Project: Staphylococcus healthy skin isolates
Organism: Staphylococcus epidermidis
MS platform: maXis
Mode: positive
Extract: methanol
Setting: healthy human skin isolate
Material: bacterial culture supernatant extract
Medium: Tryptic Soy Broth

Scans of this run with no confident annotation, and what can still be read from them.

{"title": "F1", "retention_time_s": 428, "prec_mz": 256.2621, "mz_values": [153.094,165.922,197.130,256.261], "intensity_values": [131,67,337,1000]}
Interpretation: Tentative composition C16H34NO+.

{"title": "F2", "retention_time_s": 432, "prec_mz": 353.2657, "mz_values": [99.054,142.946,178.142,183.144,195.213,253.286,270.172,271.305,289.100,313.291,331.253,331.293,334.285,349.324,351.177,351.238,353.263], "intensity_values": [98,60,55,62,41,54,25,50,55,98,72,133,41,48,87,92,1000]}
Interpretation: The ion is C19H38NaO4+. Another ion of the same compound would help confirm this.

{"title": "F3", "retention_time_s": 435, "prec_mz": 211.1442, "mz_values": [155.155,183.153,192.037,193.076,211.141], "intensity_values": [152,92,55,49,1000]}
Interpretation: Tentative composition C11H19N2O2+.

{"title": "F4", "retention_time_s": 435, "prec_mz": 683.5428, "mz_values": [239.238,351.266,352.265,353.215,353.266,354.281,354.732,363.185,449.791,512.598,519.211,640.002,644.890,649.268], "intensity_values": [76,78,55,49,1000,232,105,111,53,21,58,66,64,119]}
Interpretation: Tentative composition C38H76NaO8+. This scan alone may not settle the call. (p = 0.88).
Assigned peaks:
- m/z 239.238 C16H31O+
- m/z 353.215 C16H33O8+

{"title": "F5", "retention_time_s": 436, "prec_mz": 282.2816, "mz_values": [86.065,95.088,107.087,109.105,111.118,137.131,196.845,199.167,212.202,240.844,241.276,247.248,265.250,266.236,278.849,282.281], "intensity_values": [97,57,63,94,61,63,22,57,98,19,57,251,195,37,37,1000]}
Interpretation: The ion is C18H36NO+. This scan alone may not settle the call.

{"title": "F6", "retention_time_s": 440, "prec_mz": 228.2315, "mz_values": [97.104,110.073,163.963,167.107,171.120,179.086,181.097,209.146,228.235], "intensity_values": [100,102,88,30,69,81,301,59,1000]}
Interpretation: The ion is C14H30NO+. This scan alone may not settle the call.

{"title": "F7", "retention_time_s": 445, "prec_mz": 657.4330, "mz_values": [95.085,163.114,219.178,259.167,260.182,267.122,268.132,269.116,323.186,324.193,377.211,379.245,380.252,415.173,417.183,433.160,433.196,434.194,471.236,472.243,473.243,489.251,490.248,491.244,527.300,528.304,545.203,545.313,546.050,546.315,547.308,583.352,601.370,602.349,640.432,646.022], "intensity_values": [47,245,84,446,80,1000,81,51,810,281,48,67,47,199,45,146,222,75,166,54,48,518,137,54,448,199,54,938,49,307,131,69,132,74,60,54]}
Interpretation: [M+H]+ of C39H60O8; best candidate, uncertain: CC(C)(C)c1cc(CCC(=O)OCC(CO)(CO)COC(=O)CCc2cc(C(C)(C)C)c(O)c(C(C)(C)C)c2)cc(C(C)(C)C)c1O. Likely class: Benzene and substituted derivatives. (p = 0.56).
Possible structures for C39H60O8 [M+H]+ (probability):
- CC(C)(C)c1cc(CCC(=O)OCC(CO)(CO)COC(=O)CCc2cc(C(C)(C)C)c(O)c(C(C)(C)C)c2)cc(C(C)(C)C)c1O 56%
- CC(C)(C)c1cc(CCC(=O)OCC(C)(COC(=O)CCc2cc(C(C)(C)C)c(O)c(C(C)(C)C)c2)C(O)O)cc(C(C)(C)C)c1O 4%
- something else 40%
Assigned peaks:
- m/z 95.085 C7H11+
- m/z 259.167 C17H23O2+
- m/z 267.122 C14H19O5+
- m/z 269.116 C17H17O3+
- m/z 323.186 C18H27O5+
- m/z 379.245 C22H35O5+
- m/z 415.173 C23H27O7+
- m/z 471.236 C27H35O7+
- m/z 489.251 C27H37O8+
- m/z 527.300 C31H43O7+
- m/z 545.313 C31H45O8+
- m/z 601.370 C35H53O8+ loss of C4H8

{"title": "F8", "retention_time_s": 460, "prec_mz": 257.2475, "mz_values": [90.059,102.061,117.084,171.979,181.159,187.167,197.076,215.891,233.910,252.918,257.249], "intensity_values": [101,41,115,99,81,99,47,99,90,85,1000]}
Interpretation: The ion is C16H33O2+. This scan alone may not settle the call.

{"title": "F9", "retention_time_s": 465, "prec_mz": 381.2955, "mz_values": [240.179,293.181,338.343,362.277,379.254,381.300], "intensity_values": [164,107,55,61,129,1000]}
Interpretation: The ion is C21H42NaO4+. Another ion of the same compound would help confirm this.

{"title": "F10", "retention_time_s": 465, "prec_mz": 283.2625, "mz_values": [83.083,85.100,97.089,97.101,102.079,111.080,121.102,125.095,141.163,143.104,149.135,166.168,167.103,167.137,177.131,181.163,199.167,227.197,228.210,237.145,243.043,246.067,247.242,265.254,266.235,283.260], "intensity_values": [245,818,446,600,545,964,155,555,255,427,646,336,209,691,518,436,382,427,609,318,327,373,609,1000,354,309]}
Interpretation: C18H35O2+; most likely C18H34O2 as [M+H]+. No structure assigned.

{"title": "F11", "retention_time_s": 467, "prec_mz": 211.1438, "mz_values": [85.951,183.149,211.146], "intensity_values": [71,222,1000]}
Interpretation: C11H19N2O2+; most likely C11H18N2O2 as [M+H]+. No structure assigned. This scan alone may not settle the call. (p = 0.78).
Possible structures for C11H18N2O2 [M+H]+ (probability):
- Cyclo(proline-leucine), CC(C)CC1NC(=O)C2CCCN2C1=O 35%
- something else 65%
Assigned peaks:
- m/z 183.149 C10H19N2O+ loss of CO
- m/z 211.146 C11H19N2O2+ precursor

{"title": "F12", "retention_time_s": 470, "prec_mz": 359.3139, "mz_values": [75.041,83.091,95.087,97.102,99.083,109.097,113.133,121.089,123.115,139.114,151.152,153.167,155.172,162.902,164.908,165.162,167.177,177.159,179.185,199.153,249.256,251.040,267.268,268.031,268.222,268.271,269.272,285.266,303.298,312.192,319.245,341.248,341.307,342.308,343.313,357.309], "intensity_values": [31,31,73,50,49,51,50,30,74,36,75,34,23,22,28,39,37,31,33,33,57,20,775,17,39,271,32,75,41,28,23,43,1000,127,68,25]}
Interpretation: Tentatively the lipid MG 18:0 (C21H42O4, [M+H]+). (p = 0.66).
Assigned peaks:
- m/z 95.087 C7H11+
- m/z 97.102 C7H13+
- m/z 113.133 C8H17+
- m/z 123.115 C9H15+
- m/z 249.256 C18H33+
- m/z 267.268 C18H35O+ loss of C3H8O3
- m/z 341.307 C21H41O3+ loss of H2O

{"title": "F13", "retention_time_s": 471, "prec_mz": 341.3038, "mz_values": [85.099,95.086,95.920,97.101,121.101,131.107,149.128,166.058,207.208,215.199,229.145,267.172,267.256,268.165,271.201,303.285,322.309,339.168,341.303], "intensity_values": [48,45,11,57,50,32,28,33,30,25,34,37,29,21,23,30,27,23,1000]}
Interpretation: Tentative composition C21H41O3+.

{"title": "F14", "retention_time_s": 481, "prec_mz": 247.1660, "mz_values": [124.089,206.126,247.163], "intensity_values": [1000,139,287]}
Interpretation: Tentative composition C16H23O2+. This scan alone may not settle the call. (p = 0.83)

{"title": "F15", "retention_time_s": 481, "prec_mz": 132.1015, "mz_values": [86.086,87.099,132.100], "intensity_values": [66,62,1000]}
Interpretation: The ion is C6H14NO2+. This scan alone may not settle the call.

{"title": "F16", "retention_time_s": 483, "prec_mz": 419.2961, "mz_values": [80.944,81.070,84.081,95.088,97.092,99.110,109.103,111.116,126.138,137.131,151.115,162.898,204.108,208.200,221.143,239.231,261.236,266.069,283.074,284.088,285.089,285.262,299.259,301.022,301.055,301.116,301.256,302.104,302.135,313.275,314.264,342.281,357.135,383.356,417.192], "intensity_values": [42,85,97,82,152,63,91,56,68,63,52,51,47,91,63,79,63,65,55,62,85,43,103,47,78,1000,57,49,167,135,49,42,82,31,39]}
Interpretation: By mass alone: 111.116 C8H15+, 109.103 C8H13+, 84.081 C5H10N+.
